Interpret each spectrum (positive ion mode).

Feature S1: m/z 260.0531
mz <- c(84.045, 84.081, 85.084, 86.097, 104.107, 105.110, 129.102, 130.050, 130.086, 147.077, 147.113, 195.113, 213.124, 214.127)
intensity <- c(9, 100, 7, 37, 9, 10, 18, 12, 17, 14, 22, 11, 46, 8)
Best ion formula, uncertain: C6H15NO8P+. This spectrum alone may not be enough to confirm it. Retention 16 s.
Ranked candidates for C6H14NO8P [M+H]+: 52% glycero-3-phosphoserine, NC(COP(=O)(O)OCC(O)CO)C(=O)O | 3% NC(COP(=O)(O)OC(CO)CO)C(=O)O | 45% other

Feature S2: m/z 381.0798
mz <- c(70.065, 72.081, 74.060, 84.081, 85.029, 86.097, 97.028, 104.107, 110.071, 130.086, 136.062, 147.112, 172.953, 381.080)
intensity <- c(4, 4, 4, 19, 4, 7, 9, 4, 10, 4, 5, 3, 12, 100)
By mass alone: 110.071 C5H8N3+, 97.028 C5H5O2+, 86.097 C5H12N+, 84.081 C5H10N+, 70.065 C4H8N+. Possible markers: 110.071 (histidine immonium), 86.097 (leucine or isoleucine immonium), 84.081 (lysine or pipecolate immonium). No confident formula. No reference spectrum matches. Retention 16 s.

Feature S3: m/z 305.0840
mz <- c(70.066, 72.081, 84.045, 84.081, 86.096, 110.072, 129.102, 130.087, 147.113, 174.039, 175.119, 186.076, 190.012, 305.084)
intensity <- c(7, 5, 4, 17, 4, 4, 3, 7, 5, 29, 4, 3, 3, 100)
By mass alone: 86.096 C5H12N+, 84.081 C5H10N+, 84.045 C4H6NO+, 72.081 C4H10N+, 70.066 C4H8N+. Possible markers: 84.081 (lysine or pipecolate immonium), 70.066 (proline immonium). No confident formula. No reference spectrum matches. Retention 17 s.

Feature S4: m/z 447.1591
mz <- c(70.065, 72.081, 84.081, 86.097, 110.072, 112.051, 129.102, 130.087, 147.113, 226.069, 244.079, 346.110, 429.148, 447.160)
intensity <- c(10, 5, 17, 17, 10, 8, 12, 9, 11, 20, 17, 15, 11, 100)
Neutral losses: H2O to 429.148, C8H13NO5 to 244.079. Ion C16H28N2NaO11+, likely [M+Na]+ of C16H28N2O11; structure open. This scan alone may not settle the call. Retention 17 s.
Ranked candidates for C16H28N2O11 [M+Na]+: 39% NAGOS-2, CC(=O)NC1C(O)OC(CO)C(OC2OC(CO)C(O)C(O)C2NC(C)=O)C1O | 8% CC(=O)NC1C(O)OC(COC2OC(CO)C(O)C(O)C2NC(C)=O)C(O)C1O | 5% GlcpNAc-(1->3)-GalpNAc, CC(=O)NC1C(OC2C(O)C(CO)OC(O)C2NC(C)=O)OC(CO)C(O)C1O | 5% N-Acetylgalactosaminyl-1-4-N-acetylglucosamine, CC(=O)NC(C=O)C(O)C(OC1OC(CO)C(O)C(O)C1NC(C)=O)C(O)CO | 4% CC(=O)NC1C(O)OC(CO)C(OC2C(CO)OC(O)C(NC(C)=O)C2O)C1O | 39% other

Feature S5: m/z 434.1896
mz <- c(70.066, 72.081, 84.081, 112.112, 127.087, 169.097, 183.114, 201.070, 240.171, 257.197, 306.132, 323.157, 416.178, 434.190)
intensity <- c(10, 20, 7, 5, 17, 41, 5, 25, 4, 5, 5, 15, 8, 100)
Ion C17H32N5O4S2+, likely [M+H]+ of C17H31N5O4S2; structure open. Retention 18 s.

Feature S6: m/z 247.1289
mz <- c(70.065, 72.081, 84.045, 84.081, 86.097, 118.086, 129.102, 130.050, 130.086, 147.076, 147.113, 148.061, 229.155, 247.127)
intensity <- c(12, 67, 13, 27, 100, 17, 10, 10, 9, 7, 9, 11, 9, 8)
Neutral losses: C5H7NO3 to 118.086. Ion C10H19N2O5+, likely [M+H]+ of C10H18N2O5; structure open. Retention 19 s.
Ranked candidates for C10H18N2O5 [M+H]+: 13% Ile-Asp, CCC(C)C(N)C(=O)NC(CC(=O)O)C(=O)O | 11% Leu-Asp, CC(C)CC(N)C(=O)NC(CC(=O)O)C(=O)O | 7% Asp-Ile, CCC(C)C(NC(=O)C(N)CC(=O)O)C(=O)O | 69% other

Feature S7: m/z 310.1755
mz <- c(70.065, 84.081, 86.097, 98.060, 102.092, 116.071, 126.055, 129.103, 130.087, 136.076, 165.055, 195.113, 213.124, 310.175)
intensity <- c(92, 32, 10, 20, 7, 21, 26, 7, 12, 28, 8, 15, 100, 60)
Likely Pro-Pro-Pro, O=C(O)C1CCCN1C(=O)C1CCCN1C(=O)C1CCCN1 or a close isomer (C15H23N3O4, [M+H]+). Class: Polypeptides. Retention 20 s.
Ranked candidates for C15H23N3O4 [M+H]+: 75% Pro-Pro-Pro, O=C(O)C1CCCN1C(=O)C1CCCN1C(=O)C1CCCN1 | 25% other

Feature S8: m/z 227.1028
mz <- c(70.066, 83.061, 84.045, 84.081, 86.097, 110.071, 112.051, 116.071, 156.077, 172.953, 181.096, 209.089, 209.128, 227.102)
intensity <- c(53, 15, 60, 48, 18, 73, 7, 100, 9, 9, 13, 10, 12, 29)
Ion C10H15N2O4+, likely [M+H]+ of C10H14N2O4; structure open. Retention 20 s.
Ranked candidates for C10H14N2O4 [M+H]+: 20% PyroGlu-Pro, O=C1CCC(C(=O)N2CCCC2C(=O)O)N1 | 3% CC1=NC(C(=O)N2CCCC2C(=O)O)CO1 | 77% other

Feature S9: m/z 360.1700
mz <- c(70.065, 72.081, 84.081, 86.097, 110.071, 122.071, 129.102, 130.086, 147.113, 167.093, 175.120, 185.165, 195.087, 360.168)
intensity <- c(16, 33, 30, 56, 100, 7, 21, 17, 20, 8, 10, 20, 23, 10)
By mass alone: 129.102 C6H13N2O+, 110.071 C5H8N3+, 86.097 C5H12N+, 84.081 C5H10N+, 72.081 C4H10N+. Possible markers: 110.071 (histidine immonium), 86.097 (leucine or isoleucine immonium), 84.081 (lysine or pipecolate immonium). Ranked ion formulas (unconfirmed): C14H26N5O4S+ (score 0.18, explains 100%). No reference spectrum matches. Retention 20 s.

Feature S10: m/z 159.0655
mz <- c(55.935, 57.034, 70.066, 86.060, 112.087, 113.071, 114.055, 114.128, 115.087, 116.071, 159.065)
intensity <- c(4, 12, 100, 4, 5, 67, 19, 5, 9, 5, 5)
By mass alone: 114.055 C5H8NO2+, 113.071 C5H9N2O+, 57.034 C3H5O+. No confident formula. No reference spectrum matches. Retention 22 s.

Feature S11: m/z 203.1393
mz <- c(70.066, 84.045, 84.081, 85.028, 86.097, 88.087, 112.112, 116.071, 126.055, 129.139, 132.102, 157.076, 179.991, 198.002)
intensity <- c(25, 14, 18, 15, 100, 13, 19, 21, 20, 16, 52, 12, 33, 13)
Neutral losses: C2H2O3 to 129.139. Composition C9H19N2O3+; not identified further. Class: Carboxylic acids and derivatives. This scan alone may not settle the call. Retention 23 s.

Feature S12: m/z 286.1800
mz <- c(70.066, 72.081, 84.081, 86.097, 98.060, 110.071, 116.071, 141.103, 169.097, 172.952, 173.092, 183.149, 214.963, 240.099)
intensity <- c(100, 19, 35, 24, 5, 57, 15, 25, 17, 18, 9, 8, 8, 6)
By mass alone: 110.071 C5H8N3+, 86.097 C5H12N+, 84.081 C5H10N+, 72.081 C4H10N+, 70.066 C4H8N+. Possible markers: 110.071 (histidine immonium), 86.097 (leucine or isoleucine immonium), 84.081 (lysine or pipecolate immonium). No confident formula. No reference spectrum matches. Retention 23 s.

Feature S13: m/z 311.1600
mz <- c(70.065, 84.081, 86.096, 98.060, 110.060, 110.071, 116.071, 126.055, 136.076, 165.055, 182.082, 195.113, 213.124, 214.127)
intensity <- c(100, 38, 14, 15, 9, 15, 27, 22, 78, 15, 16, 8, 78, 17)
Best ion formula, uncertain: C15H23N2O5+. Retention 23 s.

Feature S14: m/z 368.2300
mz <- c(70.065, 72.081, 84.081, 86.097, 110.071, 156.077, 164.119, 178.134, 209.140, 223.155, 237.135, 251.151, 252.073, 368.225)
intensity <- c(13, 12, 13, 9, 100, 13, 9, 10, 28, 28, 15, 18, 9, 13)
Ion C17H30N5O4+, likely [M+H]+ of C17H29N5O4; structure open. Retention 23 s.
Ranked candidates for C17H29N5O4 [M+H]+: 12% CC(C)CC(NC(=O)C(NC(=O)C(N)Cc1cnc[nH]1)C(C)C)C(=O)O | 9% CCC(C)C(NC(=O)C(NC(=O)C(N)Cc1cnc[nH]1)C(C)C)C(=O)O | 79% other

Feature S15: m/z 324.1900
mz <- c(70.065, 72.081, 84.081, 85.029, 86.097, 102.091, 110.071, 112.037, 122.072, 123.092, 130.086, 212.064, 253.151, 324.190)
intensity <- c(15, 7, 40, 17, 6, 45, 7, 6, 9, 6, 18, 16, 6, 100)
Best ion formula, uncertain: C14H27N3NaO4+. Another ion of the same compound would help confirm this. Retention 24 s.

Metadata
Species: Mus musculus
Mass spectrometer: Q Exactive
Run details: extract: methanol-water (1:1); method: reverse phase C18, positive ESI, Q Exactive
Dataset: ABX 3D Mouse Plates 1-16
Tags: 3DMouse
